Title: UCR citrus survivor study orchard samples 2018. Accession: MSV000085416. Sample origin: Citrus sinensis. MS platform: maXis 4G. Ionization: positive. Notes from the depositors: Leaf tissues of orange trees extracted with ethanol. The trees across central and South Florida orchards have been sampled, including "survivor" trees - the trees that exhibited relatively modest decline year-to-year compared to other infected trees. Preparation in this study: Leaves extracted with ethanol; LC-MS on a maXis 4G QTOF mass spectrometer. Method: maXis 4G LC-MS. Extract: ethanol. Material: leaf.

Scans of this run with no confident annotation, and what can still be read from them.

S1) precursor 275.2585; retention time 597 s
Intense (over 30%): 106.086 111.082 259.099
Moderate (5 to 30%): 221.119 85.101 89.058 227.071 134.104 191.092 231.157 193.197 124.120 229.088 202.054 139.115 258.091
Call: Best ion formula, uncertain: C16H35O3+. This ion alone may not settle the call.

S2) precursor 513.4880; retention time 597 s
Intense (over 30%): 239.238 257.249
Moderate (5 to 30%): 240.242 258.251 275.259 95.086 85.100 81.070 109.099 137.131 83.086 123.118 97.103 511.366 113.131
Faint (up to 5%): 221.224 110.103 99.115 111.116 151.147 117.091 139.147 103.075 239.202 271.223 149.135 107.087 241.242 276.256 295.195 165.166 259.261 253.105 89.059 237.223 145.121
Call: Best ion formula, uncertain: C32H65O4+. This scan alone may not settle the call.

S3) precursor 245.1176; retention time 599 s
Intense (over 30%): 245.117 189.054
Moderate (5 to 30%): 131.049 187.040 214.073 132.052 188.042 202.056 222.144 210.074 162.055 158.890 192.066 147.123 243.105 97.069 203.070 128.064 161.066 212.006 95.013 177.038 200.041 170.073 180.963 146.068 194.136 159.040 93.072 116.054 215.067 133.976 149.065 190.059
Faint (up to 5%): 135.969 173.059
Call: Likely formula C15H16O3 ([M+H]+, ion C15H17O3+).

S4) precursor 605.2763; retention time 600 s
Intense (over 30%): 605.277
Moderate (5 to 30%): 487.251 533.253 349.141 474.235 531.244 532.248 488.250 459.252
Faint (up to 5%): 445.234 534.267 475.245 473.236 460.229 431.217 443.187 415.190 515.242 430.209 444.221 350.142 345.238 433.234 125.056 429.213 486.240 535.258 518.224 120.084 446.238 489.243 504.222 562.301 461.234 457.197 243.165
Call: Best ion formula, uncertain: C36H37N4O5+. This ion alone may not settle the call.
Peak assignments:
- 125.056 C2H9N2O4+
- 349.141 C20H19N3O3+•
- 415.190 C27H27O4+
- 429.213 C22H29N4O5+
- 473.236 C33H31NO2+•
- 475.245 C28H33N3O4+•
- 487.251 C34H33NO2+•
- 489.243 C34H33O3+
- 515.242 C30H33N3O5+•
- 532.248 C35H34NO4+ (loss of CH3N3O)
- 533.253 C33H33N4O3+ (loss of C3H4O2)
- 605.277 precursor

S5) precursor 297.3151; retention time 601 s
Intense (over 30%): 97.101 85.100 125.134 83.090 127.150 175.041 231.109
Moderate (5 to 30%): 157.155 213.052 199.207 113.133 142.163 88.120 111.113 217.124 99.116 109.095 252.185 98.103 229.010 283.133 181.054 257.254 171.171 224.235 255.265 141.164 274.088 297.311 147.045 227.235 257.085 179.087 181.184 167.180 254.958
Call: Best ion formula, uncertain: C20H41O+. Some main peaks are unassigned, so the spectrum may be mixed.

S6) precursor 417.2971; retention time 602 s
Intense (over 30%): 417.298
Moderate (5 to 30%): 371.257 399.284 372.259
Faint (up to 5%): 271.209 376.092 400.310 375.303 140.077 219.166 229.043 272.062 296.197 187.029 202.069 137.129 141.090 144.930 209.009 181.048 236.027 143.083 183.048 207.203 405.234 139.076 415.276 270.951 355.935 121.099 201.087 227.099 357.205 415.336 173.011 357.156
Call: Best ion formula, uncertain: C24H42NaO4+. This scan alone may not settle the call.

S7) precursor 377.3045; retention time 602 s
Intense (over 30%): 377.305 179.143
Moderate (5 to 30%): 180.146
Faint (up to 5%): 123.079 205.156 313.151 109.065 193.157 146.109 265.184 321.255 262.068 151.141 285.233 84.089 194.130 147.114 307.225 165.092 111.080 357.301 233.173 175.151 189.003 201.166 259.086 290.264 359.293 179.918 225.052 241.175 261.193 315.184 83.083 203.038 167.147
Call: Best ion formula, uncertain: C24H41O3+.
Peak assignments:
- 109.065 C7H9O+
- 111.080 C7H11O+
- 179.143 C12H19O+
- 377.305 precursor

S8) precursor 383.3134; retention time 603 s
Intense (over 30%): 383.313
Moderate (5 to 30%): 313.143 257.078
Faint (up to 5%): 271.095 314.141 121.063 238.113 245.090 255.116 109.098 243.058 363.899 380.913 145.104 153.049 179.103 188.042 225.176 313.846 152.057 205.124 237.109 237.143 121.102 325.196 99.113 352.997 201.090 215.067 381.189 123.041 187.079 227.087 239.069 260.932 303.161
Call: Small ions: 121.102 C9H13+.
